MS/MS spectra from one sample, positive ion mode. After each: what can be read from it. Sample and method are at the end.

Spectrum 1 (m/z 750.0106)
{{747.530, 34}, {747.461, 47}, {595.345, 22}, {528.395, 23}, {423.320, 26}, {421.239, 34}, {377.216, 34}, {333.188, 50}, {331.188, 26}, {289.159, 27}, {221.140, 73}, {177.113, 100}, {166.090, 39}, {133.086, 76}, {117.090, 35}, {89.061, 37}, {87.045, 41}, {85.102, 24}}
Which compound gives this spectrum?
Fragments with one fitting formula: 87.045 C4H7O2+, 85.102 C6H13+. Retention time: 481 s.

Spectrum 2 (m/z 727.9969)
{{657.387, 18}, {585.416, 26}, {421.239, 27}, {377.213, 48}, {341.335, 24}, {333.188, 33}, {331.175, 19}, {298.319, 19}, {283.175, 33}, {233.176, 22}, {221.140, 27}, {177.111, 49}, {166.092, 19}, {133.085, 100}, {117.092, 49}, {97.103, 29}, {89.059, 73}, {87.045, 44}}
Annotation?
Fragments with one fitting formula: 89.059 C4H9O2+, 87.045 C4H7O2+. Commonly read as 89.059 (polyethylene glycol unit), though other structures fit. Retention time: 481 s.

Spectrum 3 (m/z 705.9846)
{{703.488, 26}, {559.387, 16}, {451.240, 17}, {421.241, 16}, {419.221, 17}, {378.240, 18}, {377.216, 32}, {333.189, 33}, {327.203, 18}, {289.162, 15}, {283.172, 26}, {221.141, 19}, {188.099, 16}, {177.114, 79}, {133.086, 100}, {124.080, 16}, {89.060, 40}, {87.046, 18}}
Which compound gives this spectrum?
Fragments with one fitting formula: 89.060 C4H9O2+. Commonly read as 89.060 (polyethylene glycol unit), though other structures fit. Retention time: 482 s.

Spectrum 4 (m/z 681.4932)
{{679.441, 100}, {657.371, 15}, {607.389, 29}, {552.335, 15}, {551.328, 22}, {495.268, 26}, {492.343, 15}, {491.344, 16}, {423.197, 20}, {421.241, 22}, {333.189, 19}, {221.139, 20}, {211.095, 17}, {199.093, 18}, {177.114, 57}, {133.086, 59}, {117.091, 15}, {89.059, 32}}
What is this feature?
Fragments with one fitting formula: 133.086 C6H13O3+, 117.091 C6H13O2+. Commonly read as 133.086 (polyethylene glycol unit), though other structures fit. Retention time: 484 s.

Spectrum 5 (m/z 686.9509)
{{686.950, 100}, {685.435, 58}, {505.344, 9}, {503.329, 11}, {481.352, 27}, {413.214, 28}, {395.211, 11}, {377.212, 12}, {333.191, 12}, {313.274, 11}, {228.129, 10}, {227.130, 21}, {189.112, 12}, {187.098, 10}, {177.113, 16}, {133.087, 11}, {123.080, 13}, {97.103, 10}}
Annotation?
Fragments with one fitting formula: 133.087 C6H13O3+. Commonly read as 133.087 (polyethylene glycol unit), though other structures fit. Retention time: 484 s.

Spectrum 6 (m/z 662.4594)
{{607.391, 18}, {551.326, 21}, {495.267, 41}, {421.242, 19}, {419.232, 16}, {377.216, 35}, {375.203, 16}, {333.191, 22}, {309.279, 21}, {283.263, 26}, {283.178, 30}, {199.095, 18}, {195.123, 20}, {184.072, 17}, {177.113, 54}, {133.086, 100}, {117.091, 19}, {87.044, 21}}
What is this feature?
Fragments with one fitting formula: 133.086 C6H13O3+, 117.091 C6H13O2+, 87.044 C4H7O2+. Commonly read as 133.086 (polyethylene glycol unit), though other structures fit. Retention time: 485 s.

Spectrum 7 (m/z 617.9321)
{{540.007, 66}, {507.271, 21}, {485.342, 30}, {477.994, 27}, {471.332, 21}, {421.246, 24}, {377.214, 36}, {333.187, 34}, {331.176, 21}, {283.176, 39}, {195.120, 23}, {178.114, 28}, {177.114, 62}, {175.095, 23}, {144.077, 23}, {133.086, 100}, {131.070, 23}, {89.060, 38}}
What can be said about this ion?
Fragments with one fitting formula: 89.060 C4H9O2+. Commonly read as 89.060 (polyethylene glycol unit), though other structures fit. Retention time: 487 s.

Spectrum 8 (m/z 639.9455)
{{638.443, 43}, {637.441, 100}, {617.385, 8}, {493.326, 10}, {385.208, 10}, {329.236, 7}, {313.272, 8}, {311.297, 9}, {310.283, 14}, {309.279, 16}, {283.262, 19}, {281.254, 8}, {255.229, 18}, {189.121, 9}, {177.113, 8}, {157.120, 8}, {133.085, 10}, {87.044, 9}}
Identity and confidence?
Fragments with one fitting formula: 87.044 C4H7O2+. Retention time: 488 s.

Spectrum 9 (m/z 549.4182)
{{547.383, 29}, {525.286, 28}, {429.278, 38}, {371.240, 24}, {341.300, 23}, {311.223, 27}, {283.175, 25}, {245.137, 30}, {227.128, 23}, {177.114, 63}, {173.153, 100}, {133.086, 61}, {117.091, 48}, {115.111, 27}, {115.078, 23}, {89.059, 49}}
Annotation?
Best ion formula, uncertain: C33H57O6+. This scan alone may not settle the call. Retention time: 491 s.
Peak formulas, by exact mass: 115.111 C7H15O+; 117.091 C6H13O2+; 173.153 C10H21O2+; 227.128 C12H19O4+; 245.137 C12H21O5+; 311.223 C18H31O4+

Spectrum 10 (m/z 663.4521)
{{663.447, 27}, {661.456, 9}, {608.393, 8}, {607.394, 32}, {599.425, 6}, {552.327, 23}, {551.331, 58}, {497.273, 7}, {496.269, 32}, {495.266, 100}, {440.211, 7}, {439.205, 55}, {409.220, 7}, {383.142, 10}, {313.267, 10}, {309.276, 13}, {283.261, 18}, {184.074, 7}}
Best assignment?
[M+H]+ of C42H63O4P, probably Tris(2,4-di-tert-butylphenyl)phosphate, CC(C)(C)c1ccc(OP(=O)(Oc2ccc(C(C)(C)C)cc2C(C)(C)C)Oc2ccc(C(C)(C)C)cc2C(C)(C)C)c(C(C)(C)C)c1. Retention time: 495 s.
Ranked candidates for C42H63O4P [M+H]+: 0.80 Tris(2,4-di-tert-butylphenyl)phosphate, CC(C)(C)c1ccc(OP(=O)(Oc2ccc(C(C)(C)C)cc2C(C)(C)C)Oc2ccc(C(C)(C)C)cc2C(C)(C)C)c(C(C)(C)C)c1; 0.20 none of these
Peak formulas, by exact mass: 383.142 C22H24O4P+; 439.205 C26H32O4P+; 495.266 C30H40O4P+; 551.331 C34H48O4P+; 599.425 C37H60O4P+; 607.394 C38H56O4P+; 663.447 C42H64O4P+ precursor

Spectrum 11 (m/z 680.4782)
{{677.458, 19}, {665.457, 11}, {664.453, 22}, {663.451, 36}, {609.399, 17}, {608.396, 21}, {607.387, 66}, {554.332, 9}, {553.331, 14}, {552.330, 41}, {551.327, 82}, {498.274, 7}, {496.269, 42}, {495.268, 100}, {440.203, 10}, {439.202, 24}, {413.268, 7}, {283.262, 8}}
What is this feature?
Best ion formula, uncertain: C42H67NO4P+. Retention time: 496 s.
Peak formulas, by exact mass: 439.202 C26H32O4P+; 495.268 C30H40O4P+; 551.327 C34H48O4P+; 607.387 C38H56O4P+; 608.396 C38H57O4P+•; 663.451 C42H64O4P+; 664.453 C41H63NO4P+

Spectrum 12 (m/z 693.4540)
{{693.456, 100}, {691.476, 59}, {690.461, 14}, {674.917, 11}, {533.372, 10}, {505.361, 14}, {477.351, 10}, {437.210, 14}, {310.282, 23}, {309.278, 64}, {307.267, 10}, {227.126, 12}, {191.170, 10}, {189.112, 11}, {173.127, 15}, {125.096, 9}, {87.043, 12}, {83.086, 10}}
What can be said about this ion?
Best ion formula, uncertain: C37H66NaO10+. This scan alone may not settle the call. Retention time: 496 s.

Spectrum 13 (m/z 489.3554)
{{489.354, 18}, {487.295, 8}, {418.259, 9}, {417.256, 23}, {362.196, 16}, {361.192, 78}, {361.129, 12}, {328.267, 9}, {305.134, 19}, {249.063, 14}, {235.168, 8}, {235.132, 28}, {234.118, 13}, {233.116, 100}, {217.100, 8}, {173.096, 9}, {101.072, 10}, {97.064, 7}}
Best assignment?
Best ion formula, uncertain: C28H50NaO5+. Some main peaks are unassigned, so the spectrum may be mixed. Retention time: 497 s.

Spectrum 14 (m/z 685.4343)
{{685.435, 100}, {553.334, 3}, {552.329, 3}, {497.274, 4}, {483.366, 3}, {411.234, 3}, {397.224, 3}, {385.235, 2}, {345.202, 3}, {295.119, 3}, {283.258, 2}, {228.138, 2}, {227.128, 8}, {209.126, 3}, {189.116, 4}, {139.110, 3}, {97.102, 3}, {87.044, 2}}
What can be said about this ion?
Best ion formula, uncertain: C42H63NaO4P+. This ion alone may not settle the call. Retention time: 497 s.

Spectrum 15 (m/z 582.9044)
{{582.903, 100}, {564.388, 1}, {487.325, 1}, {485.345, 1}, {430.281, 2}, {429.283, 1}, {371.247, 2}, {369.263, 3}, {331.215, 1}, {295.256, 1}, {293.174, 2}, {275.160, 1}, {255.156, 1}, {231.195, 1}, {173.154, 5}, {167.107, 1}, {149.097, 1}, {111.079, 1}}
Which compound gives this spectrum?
Fragments with one fitting formula: 173.154 C10H21O2+, 149.097 C10H13O+. Retention time: 500 s.

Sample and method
Sample origin: Homo sapiens
Acquired on: maXis
Preparation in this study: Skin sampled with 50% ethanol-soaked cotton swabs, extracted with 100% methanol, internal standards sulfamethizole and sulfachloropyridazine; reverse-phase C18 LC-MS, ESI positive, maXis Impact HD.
Study design: Skin swab metabolomics from transplant recipients on immunosuppressant therapy. Swabs were taken from face, hand and axilla at two visits (clinic ). The design supports comparing body sites within the same subjects.
Sample: time: lab visit; method: reverse phase C18, ESI positive, maXis Impact HD; side: Left; extract: methanol 100%; treatment: immunosuppressant therapy after organ transplant; material: hand skin swab; clinical group: transplant recipients, chronic illness
Title: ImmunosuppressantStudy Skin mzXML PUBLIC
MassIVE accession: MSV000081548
